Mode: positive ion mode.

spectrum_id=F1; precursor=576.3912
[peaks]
91.0503 [45]
105.0636 [4]
117.0696 [9] = C9H9+
121.0638 [14] = C8H9O+
163.0753 [80] = C10H11O2+
164.0786 [9]
291.2273 [15] = C19H31O2+
295.1569 [5]
315.1805 [10] = C16H27O6+
335.2529 [9] = C21H35O3+
433.2225 [18] = C24H33O7+
441.3170 [6]
559.3626 [5] = C33H51O7+ (loss of NH3)
576.3865 [100] = C33H54NO7+ (precursor)
$$$$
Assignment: Likely formula C33H50O7 ([M+NH4]+, ion C33H54NO7+). (p = 0.75). Eluted at 30.5 min.

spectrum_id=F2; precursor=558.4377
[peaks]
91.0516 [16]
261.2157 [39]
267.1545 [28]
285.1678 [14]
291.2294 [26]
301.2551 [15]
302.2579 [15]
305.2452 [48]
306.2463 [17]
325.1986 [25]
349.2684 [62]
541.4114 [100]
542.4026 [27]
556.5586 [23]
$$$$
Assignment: Mass differences fit NH3 to 541.4114. Eluted at 30.0 min.

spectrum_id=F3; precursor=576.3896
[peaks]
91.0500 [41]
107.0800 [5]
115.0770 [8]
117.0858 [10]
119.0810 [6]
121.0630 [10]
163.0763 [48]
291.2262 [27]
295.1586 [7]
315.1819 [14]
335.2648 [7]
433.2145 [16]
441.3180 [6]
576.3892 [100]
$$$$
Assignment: Composition C33H54NO7+; not identified further. A better scan would help confirm this. Eluted at 30.4 min.

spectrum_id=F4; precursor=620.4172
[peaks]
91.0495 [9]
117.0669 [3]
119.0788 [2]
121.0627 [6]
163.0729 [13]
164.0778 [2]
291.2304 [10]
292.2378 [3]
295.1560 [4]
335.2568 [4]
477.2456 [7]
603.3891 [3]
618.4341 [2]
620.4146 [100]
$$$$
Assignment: Mass differences fit NH3 to 603.3891. Eluted at 30.2 min.

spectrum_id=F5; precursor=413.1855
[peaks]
105.0667 [9]
107.0878 [8]
117.0697 [8] = C9H9+
271.1442 [9]
273.0282 [100] = C12H11NaO4P+
274.0252 [23]
276.0840 [6]
314.0346 [9]
345.3179 [6]
349.2071 [6]
359.3206 [5]
379.3113 [11]
411.3604 [6]
413.1826 [56] = C22H31NaO4P+ (precursor)
$$$$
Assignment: [M+Na]+ of C22H31O4P; best candidate, uncertain: Isodecyl diphenyl phosphate, CC(C)CCCCCCCOP(=O)(Oc1ccccc1)Oc1ccccc1. (p = 0.52). Eluted at 29.6 min.
Structure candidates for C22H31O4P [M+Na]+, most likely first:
- Isodecyl diphenyl phosphate, CC(C)CCCCCCCOP(=O)(Oc1ccccc1)Oc1ccccc1 (52%)
- something else (48%)

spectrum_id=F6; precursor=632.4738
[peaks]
121.0646 [21] = C8H9O+
131.0707 [13] = C6H11O3+
269.1727 [21] = C15H25O4+
291.2289 [25] = C19H31O2+
335.2566 [36] = C21H35O3+
337.2019 [13]
355.2098 [54]
356.2115 [12]
481.3509 [48]
482.3535 [17]
539.3926 [15] = C31H55O7+ (loss of C3H11NO2)
615.4420 [67] = C34H63O9+ (loss of NH3)
616.4464 [26]
632.4688 [100] = C34H66NO9+ (precursor)
$$$$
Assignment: Tentative composition C34H66NO9+. (p = 0.59). Eluted at 28.8 min.

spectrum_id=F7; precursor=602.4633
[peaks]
121.0636 [20] = C8H9O+
133.0859 [25]
291.2289 [22] = C19H31O2+
293.1756 [25]
305.2454 [74] = C20H33O2+
311.1835 [100] = C17H27O5+
312.1872 [21]
325.2000 [24] = C18H29O5+
335.2555 [32]
345.2768 [28]
451.3402 [46]
585.4332 [91] = C33H61O8+ (loss of NH3)
586.4391 [34]
602.4578 [67] = C33H64NO8+ (precursor)
$$$$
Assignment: Tentative composition C33H64NO8+. (p = 0.65). Eluted at 30.1 min.

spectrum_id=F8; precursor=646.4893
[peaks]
121.0634 [14] = C8H9O+
269.1751 [12] = C15H25O4+
291.2289 [18] = C19H31O2+
305.2445 [11] = C20H33O2+
311.1829 [39] = C17H27O5+
331.2591 [14] = C22H35O2+
349.2704 [21] = C22H37O3+
355.2101 [38] = C19H31O6+
437.3235 [22]
495.3637 [44]
496.3676 [13]
629.4600 [54] = C35H65O9+ (loss of NH3)
630.4625 [21]
646.4860 [100] = C35H68NO9+ (precursor)
$$$$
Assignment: Tentative composition C35H68NO9+. (p = 0.63). Eluted at 29.8 min.

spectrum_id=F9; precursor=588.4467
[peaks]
287.2364 [17] = C20H31O+
291.2284 [67] = C19H31O2+
293.1741 [16] = C17H25O4+
305.2488 [24] = C20H33O2+
311.1837 [100] = C17H27O5+
331.2625 [22]
349.2758 [25]
355.2075 [35]
437.3287 [34]
495.3655 [24] = C29H51O6+ (loss of C3H11NO2)
513.3715 [16] = C29H53O7+ (loss of C3H9NO)
571.4180 [75] = C32H59O8+ (loss of NH3)
572.4211 [31]
588.4402 [74] = C32H62NO8+ (precursor)
$$$$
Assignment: Tentative composition C32H62NO8+. (p = 0.79). Eluted at 28.7 min.

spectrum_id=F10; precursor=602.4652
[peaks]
130.0367 [14]
293.1725 [24] = C17H25O4+
305.2472 [79] = C20H33O2+
306.2498 [18]
311.1843 [100] = C17H27O5+
312.1865 [16]
335.2608 [13]
345.2760 [21]
451.3416 [39]
452.3484 [14]
509.3866 [15] = C30H53O6+ (loss of C3H11NO2)
585.4311 [65] = C33H61O8+ (loss of NH3)
586.4326 [33] = C32H60NO8+ (loss of CH4)
602.4592 [73] = C33H64NO8+ (precursor)
$$$$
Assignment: Tentative composition C33H64NO8+. (p = 0.65). Eluted at 29.8 min.

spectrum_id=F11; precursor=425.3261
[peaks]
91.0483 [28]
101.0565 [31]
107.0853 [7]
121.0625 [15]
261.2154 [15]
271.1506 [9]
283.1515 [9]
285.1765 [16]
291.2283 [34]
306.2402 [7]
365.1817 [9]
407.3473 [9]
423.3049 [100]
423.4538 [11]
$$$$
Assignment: Tentative composition C25H45O5+. Much of the strong signal is not assigned to this ion. Eluted at 28.2 min.

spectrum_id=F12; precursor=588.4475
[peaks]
291.2267 [92]
292.2293 [22]
293.1730 [34] = C17H25O4+
305.2486 [31] = C20H33O2+
311.1838 [100] = C17H27O5+
315.1770 [31] = C16H27O6+
331.2621 [33]
349.2813 [20]
355.2116 [30]
369.2244 [20]
437.3167 [27]
495.3631 [20] = C29H51O6+ (loss of C3H11NO2)
496.3631 [22]
571.4175 [90] = C32H59O8+ (loss of NH3)
$$$$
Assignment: Likely formula C32H58O8 ([M+NH4]+, ion C32H62NO8+). (p = 0.75). Eluted at 28.7 min.

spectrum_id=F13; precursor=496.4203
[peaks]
133.0841 [29]
283.1752 [54] = C12H27O7+
284.1780 [8]
285.2772 [24]
329.3050 [12]
391.3404 [6] = C22H47O5+
435.3654 [7] = C24H51O6+ (loss of C2H7NO)
479.3924 [100] = C26H55O7+ (loss of NH3)
480.3965 [23]
494.5629 [30]
496.4201 [4] = C26H58NO7+ (precursor)
$$$$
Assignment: Likely formula C26H54O7 ([M+NH4]+, ion C26H58NO7+). Likely class: Organooxygen compounds. (p = 0.74). Eluted at 30.6 min.
Structure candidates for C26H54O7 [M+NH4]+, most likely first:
- 3,6,9,12,15,18-Hexaoxadotriacontan-1-ol, CCCCCCCCCCCCCCOCCOCCOCCOCCOCCOCCO (48%)
- something else (52%)

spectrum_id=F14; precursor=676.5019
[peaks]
121.0626 [5] = C8H9O+
291.2280 [15] = C19H31O2+
379.2802 [4]
399.2374 [17]
400.2360 [5]
443.2610 [5]
525.3790 [26]
526.3757 [9]
583.4214 [8] = C33H59O8+ (loss of C3H11NO2)
601.4263 [4] = C33H61O9+ (loss of C3H9NO)
659.4702 [33] = C36H67O10+ (loss of NH3)
660.4805 [14]
661.4734 [4]
676.4927 [100] = C36H70NO10+ (precursor)
$$$$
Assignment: Tentative composition C36H70NO10+. (p = 0.73). Eluted at 28.3 min.

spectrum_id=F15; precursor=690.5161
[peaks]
121.0636 [7] = C8H9O+
269.1737 [7] = C15H25O4+
291.2311 [6] = C19H31O2+
305.2474 [7] = C20H33O2+
335.2567 [11] = C21H35O3+
355.2097 [17] = C19H31O6+
399.2389 [6]
481.3500 [24]
482.3509 [9]
539.3920 [18]
540.3932 [6]
673.4828 [30] = C37H69O10+ (loss of NH3)
674.4895 [13]
690.5126 [100] = C37H72NO10+ (precursor)
$$$$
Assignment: Tentative composition C37H72NO10+. (p = 0.51). Eluted at 29.6 min.

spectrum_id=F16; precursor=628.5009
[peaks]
133.0832 [5]
285.2797 [16] = C18H37O2+
286.2791 [5]
309.1927 [4]
329.3030 [19] = C20H41O3+
330.3005 [4] = C19H40NO3+
415.2522 [26] = C18H39O10+
567.4496 [5] = C30H63O9+ (loss of C2H7NO)
611.4718 [99] = C32H67O10+ (loss of NH3)
612.4731 [38]
613.4752 [10]
625.3787 [8]
626.3746 [22]
628.4955 [100] = C32H70NO10+ (precursor)
$$$$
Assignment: [M+NH4]+ of C32H66O10; a weak lead is CCCCCCCCCCCCCCOCCOCCOCCOCCOCCOCCOCCOCCOCCO or something close to it. Likely class: Organooxygen compounds. (p = 0.52). Eluted at 30.2 min.
Structure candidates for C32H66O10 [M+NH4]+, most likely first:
- CCCCCCCCCCCCCCOCCOCCOCCOCCOCCOCCOCCOCCOCCO (52%)
- something else (48%)

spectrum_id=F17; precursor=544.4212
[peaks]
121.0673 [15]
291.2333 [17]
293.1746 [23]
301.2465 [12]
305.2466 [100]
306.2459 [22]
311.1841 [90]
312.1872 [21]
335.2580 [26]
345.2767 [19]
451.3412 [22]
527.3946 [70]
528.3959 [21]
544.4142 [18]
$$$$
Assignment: Likely formula C30H54O7 ([M+NH4]+, ion C30H58NO7+). Much of the strong signal is not assigned to this ion. Eluted at 29.0 min.

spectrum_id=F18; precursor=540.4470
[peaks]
133.0857 [15]
283.1769 [6]
285.2773 [21] = C18H37O2+
327.2016 [40] = C14H31O8+
328.2051 [8]
329.3027 [17]
435.3639 [4] = C24H51O6+
479.3928 [8] = C26H55O7+ (loss of C2H7NO)
523.4186 [100] = C28H59O8+ (loss of NH3)
524.4207 [27]
525.4216 [6]
540.4432 [17] = C28H62NO8+ (precursor)
$$$$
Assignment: [M+NH4]+ of C28H58O8; a weak lead is CCCCCCCCCCCCCCOCCOCCOCCOCCOCCOCCOCCO or something close to it. Likely class: Organooxygen compounds. (p = 0.66). Eluted at 30.5 min.
Structure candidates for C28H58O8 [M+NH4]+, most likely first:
- CCCCCCCCCCCCCCOCCOCCOCCOCCOCCOCCOCCO (66%)
- something else (34%)

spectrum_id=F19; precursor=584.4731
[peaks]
133.0844 [16] = C6H13O3+
283.1729 [4] = C12H27O7+
285.2778 [19] = C18H37O2+
286.2805 [4]
327.2006 [6] = C14H31O8+
329.3057 [17]
371.2271 [30] = C16H35O9+
372.2306 [5]
523.4149 [6] = C28H59O8+ (loss of C2H7NO)
567.4431 [100] = C30H63O9+ (loss of NH3)
568.4476 [31]
569.4533 [7]
582.3459 [5]
584.4698 [48] = C30H66NO9+ (precursor)
$$$$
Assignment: [M+NH4]+ of C30H62O9; a weak lead is CCCCCCCCCCCCCCOCCOCCOCCOCCOCCOCCOCCOCCO or something close to it. Likely class: Organooxygen compounds. (p = 0.56). Eluted at 30.4 min.
Structure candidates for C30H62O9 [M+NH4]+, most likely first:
- CCCCCCCCCCCCCCOCCOCCOCCOCCOCCOCCOCCOCCO (56%)
- something else (44%)

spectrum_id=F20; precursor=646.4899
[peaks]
121.0640 [16] = C8H9O+
291.2307 [34] = C19H31O2+
293.1758 [14]
311.1848 [59] = C17H27O5+
331.2611 [20] = C22H35O2+
349.2705 [13] = C22H37O3+
355.2088 [24] = C19H31O6+
437.3254 [35]
438.3276 [12]
495.3647 [35]
496.3672 [12]
629.4589 [57] = C35H65O9+ (loss of NH3)
630.4631 [25]
646.4860 [100] = C35H68NO9+ (precursor)
$$$$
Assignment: Tentative composition C35H68NO9+. (p = 0.63). Eluted at 29.9 min.

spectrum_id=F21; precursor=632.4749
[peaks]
269.1717 [8] = C15H25O4+
291.2302 [15] = C19H31O2+
305.2507 [9]
335.2546 [27] = C21H35O3+
336.2619 [10]
337.2039 [14]
355.2074 [29]
356.2178 [9]
481.3516 [33]
482.3516 [14]
539.3911 [14] = C31H55O7+ (loss of C3H11NO2)
615.4434 [52] = C34H63O9+ (loss of NH3)
616.4473 [18]
632.4667 [100] = C34H66NO9+ (precursor)
$$$$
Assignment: Tentative composition C34H66NO9+. (p = 0.59). Eluted at 28.5 min.

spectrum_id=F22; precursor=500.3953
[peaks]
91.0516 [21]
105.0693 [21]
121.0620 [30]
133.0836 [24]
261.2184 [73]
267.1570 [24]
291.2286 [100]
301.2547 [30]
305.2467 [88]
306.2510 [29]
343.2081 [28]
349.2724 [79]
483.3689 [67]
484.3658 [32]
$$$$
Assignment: Tentative composition C28H54NO6+. Much of the strong signal is not assigned to this ion. Eluted at 29.1 min.

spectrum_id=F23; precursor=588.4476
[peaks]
121.0646 [21] = C8H9O+
291.2309 [92] = C19H31O2+
292.2319 [23]
293.1731 [30] = C17H25O4+
305.2467 [24] = C20H33O2+
311.1832 [100] = C17H27O5+
331.2592 [30]
349.2741 [27]
355.2094 [38]
437.3206 [31]
495.3681 [28] = C29H51O6+ (loss of C3H11NO2)
571.4189 [82] = C32H59O8+ (loss of NH3)
572.4174 [33] = C31H58NO8+ (loss of CH4)
588.4405 [62] = C32H62NO8+ (precursor)
$$$$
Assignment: Tentative composition C32H62NO8+. (p = 0.79). Eluted at 28.8 min.

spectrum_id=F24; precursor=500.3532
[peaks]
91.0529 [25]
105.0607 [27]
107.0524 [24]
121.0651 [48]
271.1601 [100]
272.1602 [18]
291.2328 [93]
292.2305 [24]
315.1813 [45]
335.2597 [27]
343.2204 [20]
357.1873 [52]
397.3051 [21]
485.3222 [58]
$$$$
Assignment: Not annotated. Eluted at 28.5 min.

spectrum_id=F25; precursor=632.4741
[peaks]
269.1728 [10] = C15H25O4+
291.2306 [14] = C19H31O2+
305.2460 [14] = C20H33O2+
335.2544 [24] = C21H35O3+
337.2047 [9]
355.2086 [31]
399.2345 [11]
481.3510 [31]
482.3545 [10]
539.3921 [17] = C31H55O7+ (loss of C3H11NO2)
557.3960 [11] = C31H57O8+ (loss of C3H9NO)
615.4430 [45] = C34H63O9+ (loss of NH3)
616.4431 [21] = C33H62NO9+ (loss of CH4)
632.4655 [100] = C34H66NO9+ (precursor)
$$$$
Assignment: Tentative composition C34H66NO9+. (p = 0.59). Eluted at 28.6 min.

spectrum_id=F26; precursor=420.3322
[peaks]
101.0559 [32]
127.1067 [5]
129.0866 [12]
149.0198 [9]
171.1377 [100] = C10H19O2+
172.1491 [9]
277.2018 [6] = C14H29O5+
295.2318 [6]
302.1052 [7]
$$$$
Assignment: Tentative composition C22H46NO6+. (p = 0.59). Eluted at 29.8 min.
Structure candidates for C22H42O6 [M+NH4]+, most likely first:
- Triethylene glycol bis(2-ethylhexanoate), CCCCC(CC)C(=O)OCCOCCOCCOC(=O)C(CC)CCCC (30%)
- something else (70%)

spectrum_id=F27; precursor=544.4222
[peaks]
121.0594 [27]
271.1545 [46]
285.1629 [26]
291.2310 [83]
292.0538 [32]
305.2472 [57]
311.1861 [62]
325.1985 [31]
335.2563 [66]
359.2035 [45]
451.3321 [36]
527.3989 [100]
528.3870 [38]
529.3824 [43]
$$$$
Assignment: Tentative composition C30H58NO7+. A better scan would help confirm this. Eluted at 28.8 min.

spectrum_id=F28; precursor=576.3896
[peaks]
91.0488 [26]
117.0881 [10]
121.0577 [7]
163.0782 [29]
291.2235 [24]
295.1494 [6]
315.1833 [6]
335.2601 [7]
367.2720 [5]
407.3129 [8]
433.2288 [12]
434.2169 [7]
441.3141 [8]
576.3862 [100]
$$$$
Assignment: Composition C33H54NO7+; not identified further. A better scan would help confirm this. Eluted at 30.3 min.

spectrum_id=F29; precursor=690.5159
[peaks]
121.0620 [4]
291.2328 [6] = C19H31O2+
305.2446 [9] = C20H33O2+
335.2548 [8] = C21H35O3+
337.2000 [5] = C19H29O5+
355.2148 [11]
399.2338 [9]
481.3536 [20]
482.3588 [6]
539.3898 [18]
540.3940 [9]
673.4824 [27] = C37H69O10+ (loss of NH3)
674.4880 [12]
690.5123 [100] = C37H72NO10+ (precursor)
$$$$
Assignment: Tentative composition C37H72NO10+. (p = 0.51). Eluted at 29.5 min.

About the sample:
Organism or sample type: Bacteria (unidentified marine isolate)
Instrument: micrOTOF-Q II
Preparation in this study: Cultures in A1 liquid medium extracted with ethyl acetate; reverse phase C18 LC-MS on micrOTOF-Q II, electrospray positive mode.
Extract: ethyl acetate
Insecticidal activity class: C
Material: bacterial culture extract
Medium: A1 liquid medium
Method: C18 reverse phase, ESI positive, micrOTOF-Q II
Data set: Dataset Creation from GNPS Molcular Networking
